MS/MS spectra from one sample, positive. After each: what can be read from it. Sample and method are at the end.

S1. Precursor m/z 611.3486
180.104;999 "C10H14NO2+"
303.173;118
181.107;112
305.188;61
304.176;28
609.338;25
126.094;24
611.355;22
486.267;21
124.076;20
Annotation: Ion formula probably C33H47N4O7+. Class: Tetrapyrroles and derivatives. Estimated probability 0.88. Retention 4.5 min.

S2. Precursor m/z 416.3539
242.213;999 "C14H28NO2+"
416.355;894 "precursor"
272.187;842
228.197;220 "C13H26NO2+"
273.223;194 "C19H29O+"
161.133;152 "C12H17+"
182.192;148 "C12H24N+"
414.326;143
243.216;134
137.097;123 "C9H13O+"
273.194;122
255.212;117 "C19H27+"
224.201;99 "C14H26NO+"
236.166;99 "C14H22NO2+"
398.342;96 "C27H44NO+ (loss of H2O)"
142.161;86
109.101;84 "C8H13+"
295.145;74
387.205;72
112.077;71 "C6H10NO+"
125.097;71 "C8H13O+"
230.124;70
Annotation: Tentatively Tomatidine, CC1CCC2(NC1)OC1CC3C4CCC5CC(O)CCC5(C)C4CCC3(C)C1C2C (C27H45NO2, [M+H]+). Class: Steroids and steroid derivatives. Estimated probability 0.59. Retention 5.0 min.
Possible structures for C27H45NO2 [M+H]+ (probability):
- 59% Tomatidine, CC1CCC2(NC1)OC1CC3C4CCC5CC(O)CCC5(C)C4CCC3(C)C1C2C
- 7% CC1=C(CCC(C)CN)OC2CC3C4CCC5CC(O)CCC5(C)C4CCC3(C)C12
- 34% other

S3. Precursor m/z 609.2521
609.252;999 "precursor"
549.232;645 "C26H38NaO11+ (loss of C2H4O2)"
489.210;304
227.142;240
550.236;162
429.189;133 "C22H30NaO7+"
490.214;106
607.347;82
607.313;80
607.397;71
606.391;70
369.167;69 "C20H26NaO5+"
143.086;66 "C11H11+"
169.101;64
309.147;61
228.147;47
430.193;37
287.164;37
606.344;37
551.235;35
249.125;35 "C16H18NaO+"
370.171;32
Annotation: C28H42NaO13+; most likely C28H42O13 as [M+Na]+. No structure assigned. A better scan would help confirm this. Estimated probability 0.78. Retention 5.2 min.

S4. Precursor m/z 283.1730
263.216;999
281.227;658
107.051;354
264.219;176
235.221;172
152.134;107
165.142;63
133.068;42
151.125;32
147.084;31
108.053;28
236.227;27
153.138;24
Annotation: Ion formula probably C19H23O2+. A better scan would help confirm this. Much of the strong signal is not assigned to this ion. Retention 4.1 min.

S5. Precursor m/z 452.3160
452.317;999 "precursor"
209.081;528 "C11H13O4+"
156.079;412
335.186;371 "C19H27O5+"
110.073;360 "C5H8N3+"
406.311;296 "C23H40N3O3+ (loss of CH2O2)"
449.256;279
449.300;278
265.107;240 "C14H17O5+"
251.129;155 "C14H19O4+"
450.260;152
125.097;135 "C8H13O+"
450.288;131
309.172;114 "C17H25O5+"
450.218;113
245.141;111 "C12H21O5+"
407.313;103
408.324;99 "C23H42N3O3+ (loss of CO2)"
393.231;91
433.263;81
141.068;79 "C6H9N2O2+"
235.099;78 "C13H15O4+"
Annotation: Ion formula probably C24H42N3O5+. A better scan would help confirm this. Estimated probability 0.83. Retention 4.6 min.

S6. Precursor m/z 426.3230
242.212;999 "C14H28NO2+"
355.266;819 "C24H35O2+ (loss of H9NO3)"
424.322;678
196.207;474 "C13H26N+"
423.320;378
228.197;266 "C13H26NO2+"
356.266;208
197.155;177 "C12H21O2+"
424.246;155
423.241;154
286.204;146 "C15H28NO4+"
182.190;127 "C12H24N+"
373.277;126 "C24H37O3+ (loss of 2 H2O + NH3)"
109.102;122 "C8H13+"
135.117;121 "C10H15+"
301.155;119
243.210;116
159.116;115 "C12H15+"
130.086;111
105.033;101 "C7H5O+"
123.080;97 "C8H11O+"
119.087;93 "C9H11+"
Annotation: Ion formula probably C24H44NO5+. Class: Steroids and steroid derivatives. Estimated probability 0.66. Retention 5.2 min.

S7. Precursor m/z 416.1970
149.062;999 "C9H9O2+"
414.343;226
414.271;165
123.082;153 "C8H11O+"
105.035;145 "C7H5O+"
149.098;141
290.107;133
150.065;120
107.087;109 "C8H11+"
95.086;108 "C7H11+"
401.252;107
163.078;105
125.098;102 "C8H13O+"
145.051;99 "C6H9O4+"
414.220;97
89.059;96 "C4H9O2+"
180.103;93 "C10H14NO2+"
135.084;92
159.119;92 "C12H15+"
193.091;86
155.106;84 "C9H15O2+"
157.102;84 "C12H13+"
Annotation: C19H30NO9+; most likely C19H26O9 as [M+NH4]+. No structure assigned. A better scan would help confirm this. Estimated probability 0.72. Retention 4.5 min.
Possible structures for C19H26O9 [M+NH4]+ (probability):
- 15% O=C(CCC(=O)OCCOCCOC(=O)c1ccccc1)OCCOCCO (in silico)
- 85% other

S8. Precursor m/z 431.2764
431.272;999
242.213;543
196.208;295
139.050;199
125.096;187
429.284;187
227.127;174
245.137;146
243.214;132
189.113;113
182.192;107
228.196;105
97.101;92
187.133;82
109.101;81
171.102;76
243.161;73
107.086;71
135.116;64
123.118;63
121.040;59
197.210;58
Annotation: Ion formula probably C24H40NaO5+. A better scan would help confirm this. Retention 5.2 min.

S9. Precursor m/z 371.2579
355.266;999
371.259;673 "precursor"
353.250;352 "C24H33O2+ (loss of H2O)"
159.117;313 "C12H15+"
145.102;276 "C11H13+"
213.165;231 "C16H21+"
107.086;209 "C8H11+"
132.012;204
199.148;203 "C15H19+"
227.183;177
245.154;167 "C16H21O2+"
259.169;166 "C17H23O2+"
147.118;165 "C11H15+"
185.134;158 "C14H17+"
173.134;157 "C13H17+"
119.087;157 "C9H11+"
239.181;153 "C18H23+"
356.270;152
157.101;149 "C12H13+"
254.203;149
211.151;147 "C16H19+"
273.186;138 "C18H25O2+ (loss of C6H10O)"
Annotation: C24H35O3+; most likely C24H38O5 as [M+H-2H2O]+. No structure assigned. Class: Steroids and steroid derivatives. Estimated probability 0.90. Retention 5.1 min.

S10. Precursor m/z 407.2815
353.250;999 "C24H33O2+ (loss of 3 H2O)"
243.139;843
307.244;666 "C23H31+"
213.165;426 "C16H21+"
335.239;306 "C24H31O+ (loss of H8O4)"
199.150;285 "C15H19+"
354.254;278
197.134;271 "C15H17+"
371.261;240 "C24H35O3+ (loss of 2 H2O)"
147.118;222 "C11H15+"
159.118;213 "C12H15+"
145.102;202 "C11H13+"
308.247;170
225.165;164
245.155;156 "C16H21O2+"
211.149;153 "C16H19+"
157.102;146 "C12H13+"
244.143;143
369.244;140
271.172;134
171.117;133 "C13H15+"
185.134;132 "C14H17+"
Annotation: [M+H]+ of C24H38O5, probably 3-alpha-7-beta-12-keto, CC(CCC(=O)O)C1CCC2C3C(O)CC4CC(O)CCC4(C)C3CC(=O)C12C. Class: Steroids and steroid derivatives. A better scan would help confirm this. Estimated probability 0.72. Retention 4.9 min.
Possible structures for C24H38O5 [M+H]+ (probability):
- 72% 3-alpha-7-beta-12-keto, CC(CCC(=O)O)C1CCC2C3C(O)CC4CC(O)CCC4(C)C3CC(=O)C12C
- 28% other

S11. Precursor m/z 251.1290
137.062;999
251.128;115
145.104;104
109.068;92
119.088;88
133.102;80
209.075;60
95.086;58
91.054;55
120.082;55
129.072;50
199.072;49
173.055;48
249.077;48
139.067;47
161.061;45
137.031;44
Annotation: Ion formula probably C14H19O4+. A better scan would help confirm this. Much of the strong signal is not assigned to this ion. Retention 4.3 min.

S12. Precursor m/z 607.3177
166.088;999 "C9H12NO2+"
291.173;356
148.077;344 "C9H10NO+"
180.104;246 "C10H14NO2+"
168.103;227 "C9H14NO2+"
273.162;203
293.189;203
303.172;128
167.091;115
275.179;111
301.157;108
305.152;92
607.320;81 "precursor"
150.092;81 "C9H12NO+"
482.234;78
287.142;60
357.148;55
292.177;54
605.388;50
605.339;50
149.080;44
303.138;34
Annotation: Ion formula probably C33H43N4O7+. Estimated probability 0.54. Retention 4.7 min.

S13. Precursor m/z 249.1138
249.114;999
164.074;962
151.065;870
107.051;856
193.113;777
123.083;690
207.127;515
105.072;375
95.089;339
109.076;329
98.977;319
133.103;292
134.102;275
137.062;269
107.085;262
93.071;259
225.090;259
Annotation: Ion formula probably C14H17O4+. A better scan would help confirm this. Much of the strong signal is not assigned to this ion. Retention 4.1 min.

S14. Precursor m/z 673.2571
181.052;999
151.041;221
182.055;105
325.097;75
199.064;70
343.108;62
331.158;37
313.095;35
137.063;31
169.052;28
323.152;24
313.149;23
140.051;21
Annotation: Ion formula C34H41O14+; adduct and structure open. Much of the strong signal is not assigned to this ion. Retention 3.9 min.

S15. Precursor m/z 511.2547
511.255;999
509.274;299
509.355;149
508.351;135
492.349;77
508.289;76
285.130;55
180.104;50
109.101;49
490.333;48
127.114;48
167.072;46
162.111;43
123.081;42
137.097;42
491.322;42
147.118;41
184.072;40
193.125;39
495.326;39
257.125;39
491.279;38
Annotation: Ion formula probably C24H40NaO10+. A better scan would help confirm this. Retention 4.9 min.

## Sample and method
Sample origin: Homo sapiens
Instrument: impact
Sample metadata: clinical group: type 1 diabetes; extract: methanol-water (1:1); method: C18 reverse phase, positive ESI, Bruker Maxis Impact; material: feces
Project: SEED Grants - - Fecal
Tags: GNPS, SEED Grants, Metabolomics, Fecal
